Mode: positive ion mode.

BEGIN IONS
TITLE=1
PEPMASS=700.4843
81.0703 9 C6H9+
87.0447 10 C4H7O2+
89.0603 37 C4H9O2+
93.0707 10 C7H9+
95.0861 14 C7H11+
133.0870 33
177.1131 11 C8H17O4+
227.2025 100
239.7745 8
491.3760 9
END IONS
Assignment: The ion is C34H70NO13+. This scan alone may not settle the call. Estimated probability 0.94. The spectrum may be mixed. Retention time: 2.8 min. Collision energy 35.

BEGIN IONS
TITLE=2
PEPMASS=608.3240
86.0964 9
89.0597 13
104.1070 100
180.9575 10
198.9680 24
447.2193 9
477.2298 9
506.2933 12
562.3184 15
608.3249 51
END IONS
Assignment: Ranked ion formulas (unconfirmed): C30H51NNaO8S+ 0.25. Losses from the precursor: CH2O2 to 562.3184. Low-mass fragments fit 104.1070 C5H14NO+, 89.0597 C4H9O2+, 86.0964 C5H12N+. Often a marker: 104.1070 (choline); isomers are possible. Retention time: 2.8 min. Collision energy 35.

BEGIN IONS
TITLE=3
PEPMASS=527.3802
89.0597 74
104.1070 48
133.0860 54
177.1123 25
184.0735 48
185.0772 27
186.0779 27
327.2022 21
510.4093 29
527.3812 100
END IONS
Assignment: Low-mass fragments fit 104.1070 C5H14NO+, 89.0597 C4H9O2+. Often a marker: 104.1070 (choline), 89.0597 (polyethylene glycol unit); isomers are possible. The spectrum may be mixed. Retention time: 2.8 min. Collision energy 35.

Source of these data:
Organism: Homo sapiens
Instrument: Obitrap ID-X Tribrid
Run details: method: reversed-phase C18, positive ESI, lipidomics; decomposition stage: Fresh; clinical group: deceased body donor; material: tibial bone; time: 2-10 days (fresh, pre-placement)
Study: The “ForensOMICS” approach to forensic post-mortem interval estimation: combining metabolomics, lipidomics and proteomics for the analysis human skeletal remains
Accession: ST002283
